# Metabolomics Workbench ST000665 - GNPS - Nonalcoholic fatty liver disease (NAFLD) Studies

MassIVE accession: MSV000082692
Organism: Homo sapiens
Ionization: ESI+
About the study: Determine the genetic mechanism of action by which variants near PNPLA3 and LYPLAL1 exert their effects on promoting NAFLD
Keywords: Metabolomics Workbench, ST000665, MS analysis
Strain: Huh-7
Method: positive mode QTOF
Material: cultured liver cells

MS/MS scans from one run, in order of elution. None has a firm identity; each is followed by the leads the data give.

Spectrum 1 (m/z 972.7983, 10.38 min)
large (40-100%)	972.808 [precursor]
medium (10-40%)	627.539 / 649.524 [C43H69O4+]
small (0-10%)	116.107 / 142.123 / 195.037 / 203.183 / 271.240 / 311.236 [C22H31O+] / 339.289 [C21H39O3+] / 339.304 [C25H39+] / 385.270 / 549.490 [C35H65O4+] / 576.513 / 577.504 [C36H67NO4+•] / 601.519 [C39H69O4+] / 603.533 [C39H71O4+] / 604.534 / 623.494 / 623.516 [C45H67O+] / 625.542 [C38H73O6+] / 645.523 [C44H69O3+] / 651.521 [C42H69NO4+•] / 651.552 [C47H71O+] / 671.633 [C45H83O3+] / 673.527 / 673.560 [C46H73O3+] / 673.573 / 955.662 / 955.705 / 955.752 / 955.766
ID: Tentative composition C63H106NO6+. Confidence 0.83.

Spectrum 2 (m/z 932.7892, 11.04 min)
large (40-100%)	577.517 / 603.533 / 605.547 [C37H74NaO4+] / 631.563 [C39H76NaO4+] / 633.578 [C39H78NaO4+] / 659.595
medium (10-40%)	549.487 / 661.613 / 915.834
small (0-10%)	265.253 [C18H33O+] / 551.503 / 579.531 / 607.559 / 632.572 / 687.625 [C43H84NaO4+] / 929.865
ID: Tentative composition C55H107NNaO8+. Another ion of the same compound would help confirm this. Confidence 0.87.

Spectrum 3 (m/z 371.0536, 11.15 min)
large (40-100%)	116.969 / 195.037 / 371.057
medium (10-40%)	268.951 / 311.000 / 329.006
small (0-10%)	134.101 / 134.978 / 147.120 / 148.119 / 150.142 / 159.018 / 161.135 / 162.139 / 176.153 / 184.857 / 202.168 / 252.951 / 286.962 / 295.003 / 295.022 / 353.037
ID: Likely metal adduct ion. Confidence 0.78.

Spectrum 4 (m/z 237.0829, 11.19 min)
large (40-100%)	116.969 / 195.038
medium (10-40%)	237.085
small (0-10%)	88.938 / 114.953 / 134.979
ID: Probably not a sample metabolite as such: calcium adduct ion, CaC8H21O3S+. Confidence 0.93.

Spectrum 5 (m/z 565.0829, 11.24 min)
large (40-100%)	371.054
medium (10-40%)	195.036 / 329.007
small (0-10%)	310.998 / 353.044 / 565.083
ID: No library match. Formula candidates: C27H22N2O8PS+ 0.11.

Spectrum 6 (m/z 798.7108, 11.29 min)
large (40-100%)	369.352 [C27H45+] / 798.712 [precursor]
medium (10-40%)	411.048
small (0-10%)	184.072 / 217.018 / 524.473 / 525.480 / 553.507 / 781.689
ID: Probably CE 28:6, C55H88O2, as [M+NH4]+. Confidence 0.77.

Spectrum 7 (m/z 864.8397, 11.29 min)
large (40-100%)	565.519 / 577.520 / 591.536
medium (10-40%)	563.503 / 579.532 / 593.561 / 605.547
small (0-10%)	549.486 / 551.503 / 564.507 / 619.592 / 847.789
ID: Tentative composition C55H110NO5+.

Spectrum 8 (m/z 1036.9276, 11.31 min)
large (40-100%)	1036.925 [precursor]
medium (10-40%)	713.644 [C47H85O4+] / 1019.894
small (0-10%)	271.244 [C20H31+] / 289.252 [C20H33O+] / 339.289 [C21H39O3+] / 449.400 [C29H53O3+] / 577.515 / 579.534 [C37H71O4+] / 603.534 [C39H71O4+] / 605.545 / 625.520 [C41H69O4+] / 627.534 [C41H71O4+] / 629.550 [C41H73O4+] / 631.562 / 653.547 [C43H73O4+] / 655.563 / 659.595 [C43H79O4+] / 661.612 [C43H81O4+] / 681.580 [C45H77O4+] / 685.612 [C45H81O4+] / 687.630 [C45H83O4+] / 690.646 / 691.646 / 709.613 [C47H81O4+] / 711.627 [C47H83O4+] / 715.660 [C47H87O4+] / 735.624 / 737.642 [C49H85O4+] / 763.661 [C51H87O4+] / 765.681 [C51H89O4+] / 1001.868
ID: Tentative composition C67H122NO6+.

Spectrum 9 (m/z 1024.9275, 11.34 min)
large (40-100%)	1024.925 [precursor]
medium (10-40%)	1007.902 [C66H119O6+]
small (0-10%)	339.284 / 605.560 / 613.524 [C40H69O4+] / 615.540 [C40H71O4+] / 627.540 / 629.561 / 641.552 [C42H73O4+] / 645.575 / 647.594 [C42H79O4+] / 661.606 / 673.603 [C43H79NO4+•] / 675.635 / 678.640 [C43H84NO4+] / 687.627 [C45H83O4+] / 695.606 / 697.609 / 701.642 [C46H85O4+] / 711.633 [C47H83O4+] / 713.628 / 715.660 [C47H87O4+] / 723.629 [C48H83O4+] / 725.641 [C48H85O4+] / 737.643 [C49H85O4+] / 739.656 / 751.652 [C49H85NO4+•] / 751.684 [C47H91O6+] / 753.677 [C50H89O4+] / 830.731 / 939.835 [C61H111O6+] / 942.814 / 966.854 [C62H112NO6+] / 989.855 / 989.906 / 1021.601
ID: Tentative composition C66H122NO6+. Confidence 0.74.

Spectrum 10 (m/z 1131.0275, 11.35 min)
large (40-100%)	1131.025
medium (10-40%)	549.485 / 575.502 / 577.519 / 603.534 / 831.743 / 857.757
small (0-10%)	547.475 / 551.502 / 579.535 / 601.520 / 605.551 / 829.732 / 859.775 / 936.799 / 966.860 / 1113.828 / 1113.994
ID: Likely formula C71H132O8 ([M+NH4]+, ion C71H136NO8+).

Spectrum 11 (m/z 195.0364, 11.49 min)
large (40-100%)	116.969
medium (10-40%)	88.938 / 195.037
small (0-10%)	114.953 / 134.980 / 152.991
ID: Likely inorganic or metal-containing ion. Confidence 0.80.

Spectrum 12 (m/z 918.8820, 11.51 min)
large (40-100%)	619.594
medium (10-40%)	591.535 [C38H71O4+] / 603.534 / 605.549 [C39H73O4+] / 617.550 / 645.616 [C43H81O3+] / 647.633 [C43H83O3+] / 901.855 [C59H113O5+]
small (0-10%)	575.503 / 577.518 / 593.570 / 631.565 / 633.579
ID: Tentative composition C59H116NO5+. Confidence 0.84.

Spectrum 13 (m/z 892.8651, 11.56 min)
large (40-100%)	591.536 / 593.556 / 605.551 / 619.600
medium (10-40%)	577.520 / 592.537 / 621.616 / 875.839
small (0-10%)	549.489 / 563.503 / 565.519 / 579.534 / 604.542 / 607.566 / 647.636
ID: Tentative composition C57H114NO5+. A better scan would help confirm this.

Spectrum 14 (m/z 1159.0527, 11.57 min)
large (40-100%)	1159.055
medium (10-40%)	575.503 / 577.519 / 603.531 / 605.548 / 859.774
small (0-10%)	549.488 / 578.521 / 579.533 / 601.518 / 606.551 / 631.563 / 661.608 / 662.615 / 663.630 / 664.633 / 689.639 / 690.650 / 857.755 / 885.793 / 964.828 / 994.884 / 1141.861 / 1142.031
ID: Composition C73H140NO8+; not identified further.

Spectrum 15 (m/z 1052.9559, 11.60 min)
large (40-100%)	967.858 [C62H113NO6+•] / 1052.959 [precursor]
medium (10-40%)	753.674 [C50H89O4+] / 994.887 [C64H116NO6+]
small (0-10%)	195.038 / 577.524 / 641.546 / 701.642 [C46H85O4+] / 715.659 [C47H87O4+] / 970.879 [C62H116NO6+] / 1035.923
ID: Tentative composition C68H126NO6+. Confidence 0.78.

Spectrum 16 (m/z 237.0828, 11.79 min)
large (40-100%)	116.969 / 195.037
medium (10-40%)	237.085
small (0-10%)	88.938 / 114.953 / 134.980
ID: Probably not a sample metabolite as such: calcium adduct ion, CaC8H21O3S+. Confidence 0.93.
